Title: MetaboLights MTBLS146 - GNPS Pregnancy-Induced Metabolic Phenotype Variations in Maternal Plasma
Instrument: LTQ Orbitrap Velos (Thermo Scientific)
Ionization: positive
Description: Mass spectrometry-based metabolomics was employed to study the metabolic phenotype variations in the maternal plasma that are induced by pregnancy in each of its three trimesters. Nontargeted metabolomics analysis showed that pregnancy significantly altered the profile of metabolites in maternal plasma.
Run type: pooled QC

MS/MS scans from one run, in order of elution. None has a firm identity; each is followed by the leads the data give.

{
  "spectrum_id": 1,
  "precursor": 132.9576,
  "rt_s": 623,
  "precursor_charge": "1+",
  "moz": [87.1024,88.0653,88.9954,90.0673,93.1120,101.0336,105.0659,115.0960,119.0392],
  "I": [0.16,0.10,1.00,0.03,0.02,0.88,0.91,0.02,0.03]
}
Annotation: Reads as inorganic or metal-containing ion. A better scan would help confirm this.

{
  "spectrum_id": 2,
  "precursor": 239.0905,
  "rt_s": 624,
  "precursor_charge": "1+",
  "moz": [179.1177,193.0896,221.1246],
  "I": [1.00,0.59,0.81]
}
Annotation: Tentative composition C12H15O5+. A better scan would help confirm this. Much of the strong signal is not assigned to this ion.

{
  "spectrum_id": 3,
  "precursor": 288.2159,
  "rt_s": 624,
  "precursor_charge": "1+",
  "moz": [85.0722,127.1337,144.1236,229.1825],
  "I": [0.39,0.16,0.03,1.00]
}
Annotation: Tentative composition C15H30NO4+. A better scan would help confirm this. Much of the strong signal is not assigned to this ion.

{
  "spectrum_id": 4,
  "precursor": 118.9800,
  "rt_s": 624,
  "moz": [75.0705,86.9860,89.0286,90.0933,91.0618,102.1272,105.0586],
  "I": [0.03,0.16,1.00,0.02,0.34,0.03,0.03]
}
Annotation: Reads as inorganic or metal-containing ion. A better scan would help confirm this.

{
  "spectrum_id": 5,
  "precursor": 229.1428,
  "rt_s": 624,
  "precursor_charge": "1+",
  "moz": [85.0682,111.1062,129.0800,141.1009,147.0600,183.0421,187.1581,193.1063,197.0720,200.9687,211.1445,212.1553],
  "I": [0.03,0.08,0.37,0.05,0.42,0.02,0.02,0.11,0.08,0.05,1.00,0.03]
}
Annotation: Tentative composition C12H21O4+. A better scan would help confirm this. Much of the strong signal is not assigned to this ion.

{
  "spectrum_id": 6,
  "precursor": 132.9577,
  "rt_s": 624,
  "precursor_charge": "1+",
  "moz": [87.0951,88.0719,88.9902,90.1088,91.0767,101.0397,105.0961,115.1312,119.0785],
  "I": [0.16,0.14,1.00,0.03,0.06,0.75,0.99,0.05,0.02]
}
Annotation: Reads as inorganic or metal-containing ion. A better scan would help confirm this.

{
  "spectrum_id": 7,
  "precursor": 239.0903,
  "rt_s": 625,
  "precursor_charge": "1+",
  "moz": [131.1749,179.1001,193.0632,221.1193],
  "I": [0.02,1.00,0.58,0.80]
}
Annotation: Tentative composition C12H15O5+. A better scan would help confirm this. Much of the strong signal is not assigned to this ion.

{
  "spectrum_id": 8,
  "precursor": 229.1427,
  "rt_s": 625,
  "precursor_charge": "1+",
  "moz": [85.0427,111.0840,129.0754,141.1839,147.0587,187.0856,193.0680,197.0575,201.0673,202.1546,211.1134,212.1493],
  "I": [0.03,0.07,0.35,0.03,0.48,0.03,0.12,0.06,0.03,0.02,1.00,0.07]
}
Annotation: The ion is C12H21O4+. A better scan would help confirm this. Much of the strong signal is not assigned to this ion.

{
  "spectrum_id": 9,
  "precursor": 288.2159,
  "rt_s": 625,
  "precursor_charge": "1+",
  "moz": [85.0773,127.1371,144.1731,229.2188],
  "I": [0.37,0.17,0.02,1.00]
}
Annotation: Tentative composition C15H30NO4+. A better scan would help confirm this. Much of the strong signal is not assigned to this ion.

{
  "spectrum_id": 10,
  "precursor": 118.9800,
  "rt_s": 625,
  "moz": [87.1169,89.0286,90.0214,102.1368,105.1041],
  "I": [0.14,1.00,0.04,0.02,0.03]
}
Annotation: Reads as inorganic or metal-containing ion. A better scan would help confirm this.

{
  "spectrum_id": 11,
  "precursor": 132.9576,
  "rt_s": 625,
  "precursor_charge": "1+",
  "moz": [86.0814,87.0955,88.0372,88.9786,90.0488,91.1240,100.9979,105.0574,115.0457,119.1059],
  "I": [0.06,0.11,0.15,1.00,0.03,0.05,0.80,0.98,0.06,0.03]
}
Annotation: Reads as inorganic or metal-containing ion. A better scan would help confirm this.

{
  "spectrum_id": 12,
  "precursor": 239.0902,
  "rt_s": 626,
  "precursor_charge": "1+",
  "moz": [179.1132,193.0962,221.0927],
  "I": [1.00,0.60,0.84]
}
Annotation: Tentative composition C12H15O5+. A better scan would help confirm this. Much of the strong signal is not assigned to this ion.

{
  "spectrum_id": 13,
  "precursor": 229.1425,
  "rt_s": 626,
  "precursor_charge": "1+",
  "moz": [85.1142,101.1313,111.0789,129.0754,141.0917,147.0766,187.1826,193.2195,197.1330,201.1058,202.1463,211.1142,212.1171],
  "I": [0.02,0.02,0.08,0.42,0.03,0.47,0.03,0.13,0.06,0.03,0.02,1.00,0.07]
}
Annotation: The ion is C12H21O4+. A better scan would help confirm this. Much of the strong signal is not assigned to this ion.

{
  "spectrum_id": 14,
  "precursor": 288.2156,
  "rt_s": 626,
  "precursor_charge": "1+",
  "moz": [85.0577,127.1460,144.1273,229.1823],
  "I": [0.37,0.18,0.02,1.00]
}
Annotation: Tentative composition C15H30NO4+. A better scan would help confirm this. Much of the strong signal is not assigned to this ion.

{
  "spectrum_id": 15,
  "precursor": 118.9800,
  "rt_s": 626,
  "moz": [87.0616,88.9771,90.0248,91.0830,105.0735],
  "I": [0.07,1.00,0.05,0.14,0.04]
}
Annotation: Reads as inorganic or metal-containing ion. A better scan would help confirm this.

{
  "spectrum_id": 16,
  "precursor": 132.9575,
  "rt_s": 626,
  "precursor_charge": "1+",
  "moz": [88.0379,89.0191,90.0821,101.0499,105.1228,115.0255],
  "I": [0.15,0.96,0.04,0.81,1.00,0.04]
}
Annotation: Reads as inorganic or metal-containing ion. A better scan would help confirm this.

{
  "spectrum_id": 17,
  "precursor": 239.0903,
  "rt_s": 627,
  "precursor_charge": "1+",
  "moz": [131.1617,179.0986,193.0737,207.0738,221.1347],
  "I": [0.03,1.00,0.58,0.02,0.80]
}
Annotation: Tentative composition C12H15O5+. A better scan would help confirm this. Much of the strong signal is not assigned to this ion.

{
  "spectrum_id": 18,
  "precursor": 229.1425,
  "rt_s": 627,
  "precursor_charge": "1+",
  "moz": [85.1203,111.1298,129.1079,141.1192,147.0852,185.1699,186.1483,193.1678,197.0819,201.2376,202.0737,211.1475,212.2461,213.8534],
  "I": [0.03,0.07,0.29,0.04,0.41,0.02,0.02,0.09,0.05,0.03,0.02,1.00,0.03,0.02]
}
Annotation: Tentative composition C12H21O4+. A better scan would help confirm this. Much of the strong signal is not assigned to this ion.

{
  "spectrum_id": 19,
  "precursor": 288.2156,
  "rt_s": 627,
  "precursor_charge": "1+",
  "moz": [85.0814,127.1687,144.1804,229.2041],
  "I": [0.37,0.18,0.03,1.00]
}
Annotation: Tentative composition C15H30NO4+. A better scan would help confirm this.

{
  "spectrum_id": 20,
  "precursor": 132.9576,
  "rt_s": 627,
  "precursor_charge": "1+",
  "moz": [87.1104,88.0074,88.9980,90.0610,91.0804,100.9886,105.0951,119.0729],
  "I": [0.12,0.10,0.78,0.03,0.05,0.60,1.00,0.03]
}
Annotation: Reads as inorganic or metal-containing ion. A better scan would help confirm this.

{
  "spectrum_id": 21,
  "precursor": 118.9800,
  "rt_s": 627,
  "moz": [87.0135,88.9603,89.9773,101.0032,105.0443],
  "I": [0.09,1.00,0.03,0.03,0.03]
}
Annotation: Reads as inorganic or metal-containing ion.

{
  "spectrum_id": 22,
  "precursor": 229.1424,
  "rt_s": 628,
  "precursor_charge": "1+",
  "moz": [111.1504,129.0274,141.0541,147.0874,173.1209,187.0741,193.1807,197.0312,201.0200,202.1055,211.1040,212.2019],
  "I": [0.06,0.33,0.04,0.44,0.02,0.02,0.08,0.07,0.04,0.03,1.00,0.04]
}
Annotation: Tentative composition C12H21O4+. A better scan would help confirm this. Much of the strong signal is not assigned to this ion.
